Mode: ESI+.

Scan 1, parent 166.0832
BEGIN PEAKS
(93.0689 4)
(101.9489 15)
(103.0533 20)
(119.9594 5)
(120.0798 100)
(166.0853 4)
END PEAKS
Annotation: Composition C7H13NNaO2+; not identified further. Another ion of the same compound would help confirm this. RT = 5.7 min

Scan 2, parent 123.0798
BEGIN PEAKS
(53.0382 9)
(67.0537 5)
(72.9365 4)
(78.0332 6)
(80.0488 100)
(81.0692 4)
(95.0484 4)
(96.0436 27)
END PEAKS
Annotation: Best ion formula, uncertain: C8H11O+. Another ion of the same compound would help confirm this. Some main peaks are unassigned, so the spectrum may be mixed. RT = 5.7 min

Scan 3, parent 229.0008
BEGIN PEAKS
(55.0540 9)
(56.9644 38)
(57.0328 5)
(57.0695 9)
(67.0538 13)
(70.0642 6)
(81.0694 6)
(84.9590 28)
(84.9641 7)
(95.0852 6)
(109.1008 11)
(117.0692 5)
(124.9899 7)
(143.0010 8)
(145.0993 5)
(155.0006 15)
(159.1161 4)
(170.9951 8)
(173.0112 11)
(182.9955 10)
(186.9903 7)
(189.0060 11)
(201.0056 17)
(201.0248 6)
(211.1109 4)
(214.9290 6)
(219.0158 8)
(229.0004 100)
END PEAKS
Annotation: Neutral losses: CO to 201.0056, CH2O2 to 182.9955, C2H2O3 to 155.0006, C3H2O3 to 143.0010. Small ions: 57.0328 C3H5O+. RT = 5.8 min

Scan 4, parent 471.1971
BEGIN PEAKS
(83.0595 9) <C4H7N2+>
(110.0704 100) <C5H8N3+>
(130.0649 4) <C9H8N+>
(138.0652 5) <C6H8N3O+>
(144.0790 4) <C10H10N+>
(159.0906 26) <C10H11N2+>
(165.0759 6) <C7H9N4O+>
(169.0750 9) <C11H9N2+>
(170.0590 5) <C11H8NO+>
(195.0870 7) <C8H11N4O2+>
(251.1294 7)
(296.1493 24)
(306.1182 5) <C13H16N5O4+>
(317.1118 18) <C16H17N2O5+>
(324.1445 23) <C19H20N2O3+•>
(334.1382 5) <C16H20N3O5+>
(471.1937 6) <precursor>
END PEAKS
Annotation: [M+H]+ of C22H26N6O6; probably NC(Cc1cnc[nH]1)C(=O)NC(Cc1c[nH]c2ccccc12)C(=O)NC(CCC(=O)O)C(=O)O or a near isomer. Class: Polypeptides. RT = 5.8 min.
Structure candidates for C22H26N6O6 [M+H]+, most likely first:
NC(Cc1cnc[nH]1)C(=O)NC(Cc1c[nH]c2ccccc12)C(=O)NC(CCC(=O)O)C(=O)O 0.76
something else 0.24

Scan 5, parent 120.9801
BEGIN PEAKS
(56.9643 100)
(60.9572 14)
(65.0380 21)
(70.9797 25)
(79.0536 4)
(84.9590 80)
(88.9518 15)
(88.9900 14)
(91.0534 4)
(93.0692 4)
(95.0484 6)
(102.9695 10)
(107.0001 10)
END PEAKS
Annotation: Likely calcium adduct ion: CaCH5O4+. RT = 5.7 min

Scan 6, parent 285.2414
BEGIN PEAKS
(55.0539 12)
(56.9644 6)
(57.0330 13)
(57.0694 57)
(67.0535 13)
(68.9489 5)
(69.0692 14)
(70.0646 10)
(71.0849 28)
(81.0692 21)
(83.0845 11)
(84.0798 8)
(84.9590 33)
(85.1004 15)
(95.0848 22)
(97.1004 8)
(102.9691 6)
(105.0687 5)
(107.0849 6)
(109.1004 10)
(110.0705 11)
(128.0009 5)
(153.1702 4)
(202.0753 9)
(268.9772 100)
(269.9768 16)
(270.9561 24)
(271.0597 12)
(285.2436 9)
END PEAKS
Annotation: Small ions: 109.1004 C8H13+, 97.1004 C7H13+, 95.0848 C7H11+, 85.1004 C6H13+, 84.0798 C5H10N+, 83.0845 C6H11+, 81.0692 C6H9+, 71.0849 C5H11+, 70.0646 C4H8N+, 69.0692 C5H9+, 67.0535 C5H7+, 57.0694 C4H9+, 57.0330 C3H5O+, 55.0539 C4H7+. RT = 5.7 min

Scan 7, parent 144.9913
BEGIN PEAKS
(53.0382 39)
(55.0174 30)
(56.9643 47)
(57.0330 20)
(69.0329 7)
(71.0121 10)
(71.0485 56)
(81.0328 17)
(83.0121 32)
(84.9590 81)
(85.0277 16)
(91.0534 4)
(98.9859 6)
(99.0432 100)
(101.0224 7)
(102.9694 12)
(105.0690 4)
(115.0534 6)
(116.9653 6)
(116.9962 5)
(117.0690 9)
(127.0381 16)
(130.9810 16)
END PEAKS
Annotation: Small ions: 83.0121 C4H3O2+, 71.0121 C3H3O2+. RT = 5.7 min

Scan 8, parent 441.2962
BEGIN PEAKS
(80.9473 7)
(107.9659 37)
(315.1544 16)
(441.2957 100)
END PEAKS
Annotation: Best ion formula, uncertain: C26H42NaO4+. RT = 5.7 min

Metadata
Organism or sample type: Homo sapiens
MS platform: Orbitrap Fusion Lumos
Extract: cold ethanol protein precipitation
Material: plasma (NIST RM 8231 suite)
Group: suite 3 material A
Method: C18 HSS T3, positive mode
Title: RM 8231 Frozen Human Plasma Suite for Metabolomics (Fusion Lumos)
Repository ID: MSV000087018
